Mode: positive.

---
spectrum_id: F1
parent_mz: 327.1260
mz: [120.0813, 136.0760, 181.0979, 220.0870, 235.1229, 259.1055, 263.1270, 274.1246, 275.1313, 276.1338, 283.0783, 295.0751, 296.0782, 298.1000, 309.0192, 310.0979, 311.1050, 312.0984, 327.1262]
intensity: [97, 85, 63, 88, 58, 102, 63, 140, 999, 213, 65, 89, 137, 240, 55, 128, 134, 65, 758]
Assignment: Ion C19H20ClN2O+, likely [M+H]+ of C19H19ClN2O; structure open. It comes off at 3.7 min.

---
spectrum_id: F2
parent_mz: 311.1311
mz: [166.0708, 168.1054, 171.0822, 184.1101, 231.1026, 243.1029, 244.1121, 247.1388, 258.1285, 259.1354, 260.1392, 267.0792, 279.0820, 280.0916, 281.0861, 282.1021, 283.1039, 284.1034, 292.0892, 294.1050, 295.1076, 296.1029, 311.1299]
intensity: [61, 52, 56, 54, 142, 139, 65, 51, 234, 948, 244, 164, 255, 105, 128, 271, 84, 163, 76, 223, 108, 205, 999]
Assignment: [M+H]+ of C19H19ClN2, probably Desloratadine, Clc1ccc2c(c1)CCc1cccnc1C2=C1CCNCC1. It comes off at 3.7 min.

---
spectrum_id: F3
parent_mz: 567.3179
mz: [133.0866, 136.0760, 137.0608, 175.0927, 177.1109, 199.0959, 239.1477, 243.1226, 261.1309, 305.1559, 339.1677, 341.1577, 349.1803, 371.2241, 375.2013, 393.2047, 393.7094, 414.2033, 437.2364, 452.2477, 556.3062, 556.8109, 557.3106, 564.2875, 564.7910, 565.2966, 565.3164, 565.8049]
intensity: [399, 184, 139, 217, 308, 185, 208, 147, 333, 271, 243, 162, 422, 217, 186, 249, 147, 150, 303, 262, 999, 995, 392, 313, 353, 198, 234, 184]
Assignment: Ion formula probably C25H52NaO10S+. The call may need more than this one scan. It comes off at 3.9 min.

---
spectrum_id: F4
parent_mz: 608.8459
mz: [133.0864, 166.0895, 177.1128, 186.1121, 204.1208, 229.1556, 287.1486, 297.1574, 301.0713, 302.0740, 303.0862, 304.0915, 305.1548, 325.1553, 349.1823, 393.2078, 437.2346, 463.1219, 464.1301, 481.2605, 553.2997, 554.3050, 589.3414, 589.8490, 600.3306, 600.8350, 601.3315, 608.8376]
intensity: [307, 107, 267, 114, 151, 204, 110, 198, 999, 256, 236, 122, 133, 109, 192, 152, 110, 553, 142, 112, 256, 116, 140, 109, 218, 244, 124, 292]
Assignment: By mass alone: 133.0864 C6H13O3+. It comes off at 3.9 min.

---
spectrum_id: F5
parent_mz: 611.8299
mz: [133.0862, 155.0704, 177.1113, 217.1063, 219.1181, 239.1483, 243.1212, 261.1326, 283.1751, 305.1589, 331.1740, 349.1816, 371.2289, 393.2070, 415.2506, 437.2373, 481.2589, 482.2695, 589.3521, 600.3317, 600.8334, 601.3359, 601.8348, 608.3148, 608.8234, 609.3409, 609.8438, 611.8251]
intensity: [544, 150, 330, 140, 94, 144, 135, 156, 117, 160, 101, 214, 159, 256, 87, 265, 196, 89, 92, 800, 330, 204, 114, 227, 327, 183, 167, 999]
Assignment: By mass alone: 155.0704 C8H11O3+, 133.0862 C6H13O3+. It comes off at 4.0 min.

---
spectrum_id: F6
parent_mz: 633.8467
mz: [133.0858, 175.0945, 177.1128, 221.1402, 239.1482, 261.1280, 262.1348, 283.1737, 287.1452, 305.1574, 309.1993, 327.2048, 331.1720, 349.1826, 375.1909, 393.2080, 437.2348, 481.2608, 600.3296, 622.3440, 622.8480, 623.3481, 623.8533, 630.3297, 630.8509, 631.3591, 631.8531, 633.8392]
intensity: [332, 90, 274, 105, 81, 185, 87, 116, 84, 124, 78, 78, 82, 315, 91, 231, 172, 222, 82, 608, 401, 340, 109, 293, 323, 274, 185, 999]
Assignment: By mass alone: 133.0858 C6H13O3+. It comes off at 4.0 min.

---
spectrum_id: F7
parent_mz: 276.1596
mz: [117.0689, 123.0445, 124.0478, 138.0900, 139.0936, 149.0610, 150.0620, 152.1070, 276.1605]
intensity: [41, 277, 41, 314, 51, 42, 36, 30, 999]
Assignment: By mass alone: 152.1070 C9H14NO+, 123.0445 C7H7O2+, 117.0689 C9H9+. It comes off at 4.4 min.

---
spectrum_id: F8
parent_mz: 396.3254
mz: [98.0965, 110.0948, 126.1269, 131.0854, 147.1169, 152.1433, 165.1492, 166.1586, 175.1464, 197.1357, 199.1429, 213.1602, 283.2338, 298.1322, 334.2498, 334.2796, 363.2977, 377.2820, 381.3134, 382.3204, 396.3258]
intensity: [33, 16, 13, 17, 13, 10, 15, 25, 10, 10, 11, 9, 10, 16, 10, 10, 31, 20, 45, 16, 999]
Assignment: By mass alone: 166.1586 C11H20N+, 152.1433 C10H18N+, 147.1169 C11H15+, 131.0854 C10H11+, 126.1269 C8H16N+, 98.0965 C6H12N+. It comes off at 4.8 min.

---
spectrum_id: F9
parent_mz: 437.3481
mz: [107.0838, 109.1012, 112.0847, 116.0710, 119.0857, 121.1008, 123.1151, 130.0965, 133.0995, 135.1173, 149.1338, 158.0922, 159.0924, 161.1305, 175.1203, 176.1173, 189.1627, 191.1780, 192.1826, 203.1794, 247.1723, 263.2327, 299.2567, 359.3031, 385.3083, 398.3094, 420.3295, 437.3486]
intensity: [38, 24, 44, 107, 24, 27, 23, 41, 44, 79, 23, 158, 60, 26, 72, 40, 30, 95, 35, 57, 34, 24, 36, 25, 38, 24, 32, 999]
annotation: [null, "C8H13+", null, "C5H10NO2+", "C9H11+", "C9H13+", null, "C5H12N3O+", null, "C10H15+", null, "C6H12N3O2+", "C10H11N2+", null, null, "C10H14N3+", "C14H21+", null, null, "C15H23+", null, "C13H31N2O3+", "C18H35O3+", "C18H39N4O3+ (C6H6 lost)", "C24H39N3O+•", null, null, "precursor"]
Assignment: Ion C24H45N4O3+, likely [M+H]+ of C24H44N4O3; structure open. (p = 0.76). It comes off at 6.2 min.

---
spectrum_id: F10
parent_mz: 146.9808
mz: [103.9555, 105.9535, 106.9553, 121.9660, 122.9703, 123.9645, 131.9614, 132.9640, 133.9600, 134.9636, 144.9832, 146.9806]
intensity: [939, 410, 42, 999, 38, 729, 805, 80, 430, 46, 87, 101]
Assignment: Likely inorganic or metal-containing ion. (p = 0.80). It comes off at 9.2 min.

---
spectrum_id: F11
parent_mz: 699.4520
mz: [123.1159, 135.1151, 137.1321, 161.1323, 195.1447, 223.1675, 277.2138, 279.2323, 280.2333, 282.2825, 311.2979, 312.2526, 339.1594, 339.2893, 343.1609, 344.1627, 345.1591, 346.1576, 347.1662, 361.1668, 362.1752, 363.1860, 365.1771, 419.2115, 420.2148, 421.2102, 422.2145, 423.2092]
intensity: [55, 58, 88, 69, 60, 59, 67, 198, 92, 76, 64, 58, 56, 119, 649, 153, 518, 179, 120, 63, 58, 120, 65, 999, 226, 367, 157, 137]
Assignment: By mass alone: 161.1323 C12H17+, 137.1321 C10H17+, 123.1159 C9H15+. It comes off at 9.5 min.

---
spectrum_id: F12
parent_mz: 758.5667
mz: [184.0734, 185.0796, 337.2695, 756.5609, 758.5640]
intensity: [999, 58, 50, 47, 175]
annotation: ["C5H15NO4P+", null, null, null, null]
Assignment: Likely the lipid PC 34:2 (C42H80NO8P, [M+H]+). (p = 0.85). It comes off at 9.5 min.

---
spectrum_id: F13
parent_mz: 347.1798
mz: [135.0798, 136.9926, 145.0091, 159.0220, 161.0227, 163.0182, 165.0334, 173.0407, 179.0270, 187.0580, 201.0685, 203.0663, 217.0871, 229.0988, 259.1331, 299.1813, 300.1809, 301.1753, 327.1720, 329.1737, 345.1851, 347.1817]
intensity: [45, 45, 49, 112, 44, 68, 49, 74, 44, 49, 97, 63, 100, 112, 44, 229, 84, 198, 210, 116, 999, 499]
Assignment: Losses from the precursor: HF to 327.1720, CH2O2 to 301.1753. It comes off at 10.3 min.

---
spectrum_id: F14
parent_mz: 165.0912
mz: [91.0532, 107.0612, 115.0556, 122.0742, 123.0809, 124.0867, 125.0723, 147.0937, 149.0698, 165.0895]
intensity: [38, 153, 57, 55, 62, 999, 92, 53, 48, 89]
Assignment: By mass alone: 124.0867 C6H10N3+, 123.0809 C8H11O+. It comes off at 10.3 min.

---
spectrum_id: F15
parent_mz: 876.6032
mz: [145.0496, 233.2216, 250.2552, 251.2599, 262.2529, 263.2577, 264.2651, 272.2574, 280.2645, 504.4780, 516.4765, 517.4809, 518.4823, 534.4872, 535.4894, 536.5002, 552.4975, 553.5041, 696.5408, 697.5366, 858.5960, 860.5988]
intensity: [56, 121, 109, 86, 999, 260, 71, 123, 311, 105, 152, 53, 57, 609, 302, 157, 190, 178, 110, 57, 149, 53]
annotation: ["C6H9O4+", null, null, null, "C18H32N+", null, null, "C16H34NO2+", "C18H34NO+", "C33H62NO2+", "C34H62NO2+", null, null, "C34H64NO3+", null, "C34H66NO3+", "C34H66NO4+", null, "C40H74NO8+", "C44H73O6+", "C46H84NO13+ (H2O lost)", null]
Assignment: Tentatively the lipid Hex2Cer 34:2;O3 (C46H85NO14, [M+H]+). (p = 0.67). It comes off at 10.8 min.

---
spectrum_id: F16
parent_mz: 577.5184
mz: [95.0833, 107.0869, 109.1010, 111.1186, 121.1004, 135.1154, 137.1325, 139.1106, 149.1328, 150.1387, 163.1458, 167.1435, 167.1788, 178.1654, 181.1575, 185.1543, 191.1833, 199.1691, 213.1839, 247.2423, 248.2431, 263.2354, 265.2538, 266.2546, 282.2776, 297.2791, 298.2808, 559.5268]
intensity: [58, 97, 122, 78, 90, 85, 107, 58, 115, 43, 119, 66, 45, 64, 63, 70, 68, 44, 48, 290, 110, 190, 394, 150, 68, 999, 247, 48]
annotation: [null, null, "C8H13+", null, "C9H13+", null, "C10H17+", "C9H15O+", "C11H17+", null, null, "C11H19O+", "C12H23+", null, "C12H21O+", "C11H21O2+", null, "C12H23O2+", "C13H25O2+", "C18H31+", null, "C18H31O+", null, null, null, "C19H37O2+", null, null]
Assignment: Ion formula C37H69O4+; adduct and structure open. Class: Fatty Acyls. A better scan would help confirm this. (p = 0.96). It comes off at 12.4 min.

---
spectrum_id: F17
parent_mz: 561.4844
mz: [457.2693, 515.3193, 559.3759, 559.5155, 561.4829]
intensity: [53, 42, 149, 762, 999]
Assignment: Ion formula C34H66NaO4+; adduct and structure open. This ion alone may not settle the call. It comes off at 12.7 min.

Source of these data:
Organism or sample type: Homo sapiens
Acquired on: maXis
Study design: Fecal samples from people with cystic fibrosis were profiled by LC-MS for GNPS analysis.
Material: feces
Clinical group: cystic fibrosis
Study: CF Fecal study
